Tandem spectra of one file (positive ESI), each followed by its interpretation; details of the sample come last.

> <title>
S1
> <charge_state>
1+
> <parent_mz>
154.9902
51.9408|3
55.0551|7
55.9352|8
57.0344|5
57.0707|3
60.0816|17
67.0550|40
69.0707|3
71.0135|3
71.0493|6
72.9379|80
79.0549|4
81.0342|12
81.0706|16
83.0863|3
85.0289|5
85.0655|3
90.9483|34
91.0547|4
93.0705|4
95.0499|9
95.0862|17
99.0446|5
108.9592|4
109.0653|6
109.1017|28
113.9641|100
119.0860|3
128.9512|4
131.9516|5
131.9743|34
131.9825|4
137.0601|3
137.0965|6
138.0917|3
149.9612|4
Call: Reads as iron adduct ion (FeC4H7N2O+). (p = 0.91). RT = 35 s

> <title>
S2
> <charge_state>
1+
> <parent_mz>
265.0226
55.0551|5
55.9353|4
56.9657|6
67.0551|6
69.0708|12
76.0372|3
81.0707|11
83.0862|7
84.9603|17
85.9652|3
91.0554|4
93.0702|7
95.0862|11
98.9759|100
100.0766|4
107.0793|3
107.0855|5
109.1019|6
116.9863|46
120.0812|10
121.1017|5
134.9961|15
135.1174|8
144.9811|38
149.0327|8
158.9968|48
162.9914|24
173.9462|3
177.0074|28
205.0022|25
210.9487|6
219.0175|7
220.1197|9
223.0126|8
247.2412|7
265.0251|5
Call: Reads as calcium adduct ion (CaC7H13O8+). (p = 0.92). RT = 45 s

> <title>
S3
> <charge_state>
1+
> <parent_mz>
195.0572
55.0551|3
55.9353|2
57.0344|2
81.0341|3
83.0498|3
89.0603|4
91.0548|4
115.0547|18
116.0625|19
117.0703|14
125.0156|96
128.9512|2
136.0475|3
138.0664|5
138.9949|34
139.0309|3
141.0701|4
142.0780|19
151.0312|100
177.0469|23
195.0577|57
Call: Ion formula probably C11H12ClO+. May be an in-source fragment. (p = 0.68). RT = 42 s.
Peak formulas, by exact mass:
115.0547 = C9H7+ (C2H5ClO lost)
116.0625 = C9H8+•
117.0703 = C9H9+ (C2H3ClO lost)
125.0156 = C7H6Cl+ (C4H6O lost)
138.9949 = C7H4ClO+ (C4H8 lost)
141.0701 = C11H9+ (H3ClO lost)
142.0780 = C11H10+•
151.0312 = C9H8Cl+ (C2H4O lost)
177.0469 = C11H10Cl+ (H2O lost)
195.0577 = C11H12ClO+ precursor

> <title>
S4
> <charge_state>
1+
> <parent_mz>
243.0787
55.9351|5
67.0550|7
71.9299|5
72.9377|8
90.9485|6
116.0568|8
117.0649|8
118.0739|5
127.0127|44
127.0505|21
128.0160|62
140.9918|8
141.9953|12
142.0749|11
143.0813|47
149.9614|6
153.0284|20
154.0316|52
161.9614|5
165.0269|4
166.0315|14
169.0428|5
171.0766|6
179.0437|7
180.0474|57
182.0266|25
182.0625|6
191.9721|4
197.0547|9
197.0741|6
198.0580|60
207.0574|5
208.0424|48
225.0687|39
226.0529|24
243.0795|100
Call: Reads as iron adduct ion (FeC9H19N2O2+). (p = 0.82). RT = 40 s

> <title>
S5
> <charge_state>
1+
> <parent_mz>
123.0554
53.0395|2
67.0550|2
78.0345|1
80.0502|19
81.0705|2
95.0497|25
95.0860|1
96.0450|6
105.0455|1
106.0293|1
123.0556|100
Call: Ion formula C6H7N2O+; adduct and structure open. Likely class: Pyridines and derivatives. (p = 1.00). RT = 34 s.
Peak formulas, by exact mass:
53.0395 = C4H5+ (C2H2N2O lost)
67.0550 = C5H7+ (CN2O lost)
80.0502 = C5H6N+ (HNCO lost)
96.0450 = C5H6NO+ (HCN lost)
106.0293 = C6H4NO+ (NH3 lost)
123.0556 = C6H7N2O+ precursor

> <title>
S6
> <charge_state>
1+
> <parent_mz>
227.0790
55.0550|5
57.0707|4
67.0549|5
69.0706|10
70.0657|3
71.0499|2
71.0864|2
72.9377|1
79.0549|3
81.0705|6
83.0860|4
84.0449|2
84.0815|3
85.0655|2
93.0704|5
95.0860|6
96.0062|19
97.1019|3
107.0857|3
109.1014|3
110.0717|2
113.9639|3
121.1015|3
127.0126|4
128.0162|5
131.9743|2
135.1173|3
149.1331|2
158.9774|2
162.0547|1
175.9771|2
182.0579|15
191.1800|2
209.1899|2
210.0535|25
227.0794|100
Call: Likely Tryptophan, NC(Cc1c[nH]c2ccccc12)C(=O)O (C11H12N2O2, [M+Na]+). (p = 0.75). RT = 36 s.
Chance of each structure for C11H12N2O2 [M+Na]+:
Tryptophan, NC(Cc1c[nH]c2ccccc12)C(=O)O, p=75%
none of these, p=25%
Peak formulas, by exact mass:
55.0550 = C4H7+
57.0707 = C4H9+
67.0549 = C5H7+
69.0706 = C5H9+
70.0657 = C4H8N+
71.0499 = C4H7O+
79.0549 = C6H7+
81.0705 = C6H9+
84.0449 = C4H6NO+
84.0815 = C5H10N+
85.0655 = C5H9O+
93.0704 = C7H9+
95.0860 = C7H11+
96.0062 = C2H3NNaO2+
107.0857 = C8H11+
182.0579 = C10H9NNaO+ (CH3NO lost)
210.0535 = C11H9NNaO2+ (NH3 lost)
227.0794 = C11H12N2NaO2+ precursor

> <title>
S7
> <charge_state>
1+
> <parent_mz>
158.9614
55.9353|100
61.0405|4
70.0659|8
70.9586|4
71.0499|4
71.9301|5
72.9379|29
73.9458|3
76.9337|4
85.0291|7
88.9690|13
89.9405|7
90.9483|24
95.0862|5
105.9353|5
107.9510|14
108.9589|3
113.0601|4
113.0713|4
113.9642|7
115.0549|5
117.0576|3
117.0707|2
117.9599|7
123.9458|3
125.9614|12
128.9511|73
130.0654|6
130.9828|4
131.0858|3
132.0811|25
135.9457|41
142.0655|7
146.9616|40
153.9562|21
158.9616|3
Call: Reads as inorganic or metal-containing ion. (p = 0.80). RT = 36 s

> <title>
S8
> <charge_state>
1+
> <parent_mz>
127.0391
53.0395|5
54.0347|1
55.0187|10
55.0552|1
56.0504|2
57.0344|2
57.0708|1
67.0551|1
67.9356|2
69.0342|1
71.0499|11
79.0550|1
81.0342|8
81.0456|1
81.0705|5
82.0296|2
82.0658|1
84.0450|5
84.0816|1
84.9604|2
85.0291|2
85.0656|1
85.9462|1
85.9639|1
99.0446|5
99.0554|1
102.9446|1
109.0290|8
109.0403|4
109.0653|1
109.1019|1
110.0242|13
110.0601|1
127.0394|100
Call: Ion formula C6H7O3+; adduct and structure open. Likely class: Pyrans. (p = 0.99). RT = 42 s.
Peak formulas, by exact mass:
53.0395 = C4H5+ (C2H2O3 lost)
55.0187 = C3H3O+ (C3H4O2 lost)
55.0552 = C4H7+ (C2O3 lost)
57.0344 = C3H5O+ (C3H2O2 lost)
69.0342 = C4H5O+ (C2H2O2 lost)
71.0499 = C4H7O+ (C2O2 lost)
81.0342 = C5H5O+ (CH2O2 lost)
85.0291 = C4H5O2+ (C2H2O lost)
99.0446 = C5H7O2+ (CO lost)
109.0290 = C6H5O2+ (H2O lost)
127.0394 = C6H7O3+ precursor

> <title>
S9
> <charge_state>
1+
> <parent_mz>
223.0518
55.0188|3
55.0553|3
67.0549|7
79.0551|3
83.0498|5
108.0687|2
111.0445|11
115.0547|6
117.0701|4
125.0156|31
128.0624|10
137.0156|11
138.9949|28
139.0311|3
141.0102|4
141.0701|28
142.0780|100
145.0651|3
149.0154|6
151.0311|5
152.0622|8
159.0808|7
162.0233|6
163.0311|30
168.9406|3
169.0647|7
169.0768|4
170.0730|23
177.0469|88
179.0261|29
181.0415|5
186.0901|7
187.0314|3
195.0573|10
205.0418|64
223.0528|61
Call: Likely formula C12H11ClO2 ([M+H]+, ion C12H12ClO2+). (p = 0.77). RT = 43 s.
Chance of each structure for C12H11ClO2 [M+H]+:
4-(4-chlorophenyl)cyclohexane-1,2-dione, O=C1CCC(c2ccc(Cl)cc2)CC1=O, p=6%
2-(4-chlorophenyl)-4-methyl-2,3-dihydropyran-6-one, CC1=CC(=O)OC(c2ccc(Cl)cc2)C1, p=5%
none of these, p=89%
Peak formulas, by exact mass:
67.0549 = C5H7+
83.0498 = C5H7O+
111.0445 = C6H7O2+
115.0547 = C9H7+
125.0156 = C7H6Cl+ (C5H6O2 lost)
137.0156 = C8H6Cl+ (C4H6O2 lost)
138.9949 = C7H4ClO+ (C5H8O lost)
141.0102 = C7H6ClO+ (C5H6O lost)
141.0701 = C11H9+ (CH3ClO2 lost)
142.0780 = C11H10+•
149.0154 = C9H6Cl+ (C3H6O2 lost)
151.0311 = C9H8Cl+ (C3H4O2 lost)
159.0808 = C11H11O+ (CHClO lost)
163.0311 = C10H8Cl+ (C2H4O2 lost)
169.0647 = C12H9O+ (H3ClO lost)
170.0730 = C12H10O+•
177.0469 = C11H10Cl+ (CH2O2 lost)
179.0261 = C10H8ClO+ (C2H4O lost)
181.0415 = C10H10ClO+ (C2H2O lost)
195.0573 = C11H12ClO+ (CO lost)
205.0418 = C12H10ClO+ (H2O lost)
223.0528 = C12H12ClO2+ precursor

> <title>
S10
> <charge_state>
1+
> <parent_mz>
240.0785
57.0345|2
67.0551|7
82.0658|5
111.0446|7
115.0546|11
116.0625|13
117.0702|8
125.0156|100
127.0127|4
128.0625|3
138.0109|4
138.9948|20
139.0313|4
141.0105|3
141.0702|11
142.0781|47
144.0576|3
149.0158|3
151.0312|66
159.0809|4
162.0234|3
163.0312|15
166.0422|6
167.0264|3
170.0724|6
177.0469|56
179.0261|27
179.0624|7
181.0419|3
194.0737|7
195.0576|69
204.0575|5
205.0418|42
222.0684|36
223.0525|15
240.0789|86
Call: Likely Hydroxynorketamine, NC1(c2ccccc2Cl)CCCC(O)C1=O (C12H14ClNO2, [M+H]+). Likely class: Benzene and substituted derivatives. (p = 0.72). RT = 35 s.
Chance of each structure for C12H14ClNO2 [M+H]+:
Hydroxynorketamine, NC1(c2ccccc2Cl)CCCC(O)C1=O, p=72%
2-amino-2-(2-chlorophenyl)-5-hydroxycyclohexan-1-one, NC1(c2ccccc2Cl)CCC(O)CC1=O, p=5%
none of these, p=23%
Peak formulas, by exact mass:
67.0551 = C5H7+
82.0658 = C5H8N+
111.0446 = C6H7O2+
115.0546 = C9H7+
116.0625 = C9H8+•
117.0702 = C9H9+
125.0156 = C7H6Cl+ chlorobenzyl
138.9948 = C7H4ClO+
139.0313 = C8H8Cl+
141.0702 = C11H9+ (CH6ClNO2 lost)
142.0781 = C11H10+•
151.0312 = C9H8Cl+ (C3H7NO2 lost)
163.0312 = C10H8Cl+ (C2H7NO2 lost)
166.0422 = C9H9ClN+ (C3H6O2 lost)
177.0469 = C11H10Cl+ (CH5NO2 lost)
179.0261 = C10H8ClO+ (C2H7NO lost)
179.0624 = C11H12Cl+ (CH3NO2 lost)
194.0737 = C11H13ClN+ (CH2O2 lost)
195.0576 = C11H12ClO+ (CH3NO lost)
204.0575 = C12H11ClN+ (2 H2O lost)
205.0418 = C12H10ClO+ (H2O + NH3 lost)
222.0684 = C12H13ClNO+ (H2O lost)
223.0525 = C12H12ClO2+ (NH3 lost)
240.0789 = C12H15ClNO2+ precursor

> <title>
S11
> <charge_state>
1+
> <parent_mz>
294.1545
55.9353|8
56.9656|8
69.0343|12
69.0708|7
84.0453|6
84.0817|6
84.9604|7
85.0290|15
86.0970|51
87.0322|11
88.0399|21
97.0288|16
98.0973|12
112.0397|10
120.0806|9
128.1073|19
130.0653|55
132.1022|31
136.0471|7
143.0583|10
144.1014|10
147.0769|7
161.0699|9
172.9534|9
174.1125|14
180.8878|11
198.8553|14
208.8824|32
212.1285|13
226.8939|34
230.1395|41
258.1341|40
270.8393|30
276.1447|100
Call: [M+H]+ of C12H23NO7; a weak lead is CC(C)CC(NC(C=O)C(O)C(O)C(O)CO)C(=O)O or something close to it. (p = 0.63). RT = 44 s.
Chance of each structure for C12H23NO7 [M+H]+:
CC(C)CC(NC(C=O)C(O)C(O)C(O)CO)C(=O)O, p=63%
none of these, p=37%
Peak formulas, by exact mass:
69.0343 = C4H5O+
69.0708 = C5H9+
84.0453 = C4H6NO+
84.0817 = C5H10N+
85.0290 = C4H5O2+
86.0970 = C5H12N+
88.0399 = C3H6NO2+
97.0288 = C5H5O2+
98.0973 = C6H12N+
112.0397 = C5H6NO2+
120.0806 = C8H10N+
128.1073 = C7H14NO+
130.0653 = C9H8N+
132.1022 = C6H14NO2+
174.1125 = C8H16NO3+
212.1285 = C11H18NO3+ (CH6O4 lost)
230.1395 = C11H20NO4+ (CH2O2 + H2O lost)
258.1341 = C12H20NO5+ (2 H2O lost)
276.1447 = C12H22NO6+ (H2O lost)

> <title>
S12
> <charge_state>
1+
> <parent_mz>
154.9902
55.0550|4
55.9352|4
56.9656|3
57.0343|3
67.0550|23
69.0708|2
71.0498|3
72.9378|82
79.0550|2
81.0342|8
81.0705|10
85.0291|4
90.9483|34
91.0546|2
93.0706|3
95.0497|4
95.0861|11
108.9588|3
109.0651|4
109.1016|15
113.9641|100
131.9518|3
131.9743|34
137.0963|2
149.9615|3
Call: Reads as iron adduct ion (FeC4H7N2O+). (p = 0.94). RT = 45 s

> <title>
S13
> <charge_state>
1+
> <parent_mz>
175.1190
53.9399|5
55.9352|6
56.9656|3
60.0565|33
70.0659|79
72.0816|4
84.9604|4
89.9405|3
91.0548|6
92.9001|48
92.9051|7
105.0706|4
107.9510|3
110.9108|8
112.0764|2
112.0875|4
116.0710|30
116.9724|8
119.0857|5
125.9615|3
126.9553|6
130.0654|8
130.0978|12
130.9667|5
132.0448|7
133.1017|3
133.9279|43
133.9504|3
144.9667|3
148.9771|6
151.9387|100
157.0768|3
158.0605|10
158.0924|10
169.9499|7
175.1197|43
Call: Ion formula C6H15N4O2+; adduct and structure open. May be an in-source fragment. RT = 42 s

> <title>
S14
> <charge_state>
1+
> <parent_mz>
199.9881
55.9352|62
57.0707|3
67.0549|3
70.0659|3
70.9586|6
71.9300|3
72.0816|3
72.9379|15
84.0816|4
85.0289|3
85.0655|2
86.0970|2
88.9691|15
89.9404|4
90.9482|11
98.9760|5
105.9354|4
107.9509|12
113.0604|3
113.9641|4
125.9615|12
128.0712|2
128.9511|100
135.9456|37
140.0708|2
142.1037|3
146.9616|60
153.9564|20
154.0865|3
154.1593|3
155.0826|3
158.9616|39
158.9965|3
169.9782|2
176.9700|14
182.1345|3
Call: Reads as inorganic or metal-containing ion. (p = 0.80). RT = 36 s

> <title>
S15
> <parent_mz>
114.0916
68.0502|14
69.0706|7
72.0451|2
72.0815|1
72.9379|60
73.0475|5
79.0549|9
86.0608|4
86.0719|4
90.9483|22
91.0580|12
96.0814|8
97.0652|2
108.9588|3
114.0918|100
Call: Likely formula C6H11NO ([M+H]+, ion C6H12NO+). RT = 45 s

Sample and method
Sample origin: Mus musculus
Mass spectrometer: Q Exactive Plus
Study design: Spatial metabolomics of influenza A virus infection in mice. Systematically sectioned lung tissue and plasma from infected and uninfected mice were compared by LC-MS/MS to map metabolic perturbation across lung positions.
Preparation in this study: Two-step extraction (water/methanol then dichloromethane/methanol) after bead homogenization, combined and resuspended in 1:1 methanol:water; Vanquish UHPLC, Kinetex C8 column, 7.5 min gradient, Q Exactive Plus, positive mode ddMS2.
Health: influenza
Method: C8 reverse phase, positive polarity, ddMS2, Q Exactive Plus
Material: plasma
Extract: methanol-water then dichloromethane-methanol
Treatment: influenza A virus infection
Latitude and longitude as deposited: 35.19 N, 97.44 W
Title: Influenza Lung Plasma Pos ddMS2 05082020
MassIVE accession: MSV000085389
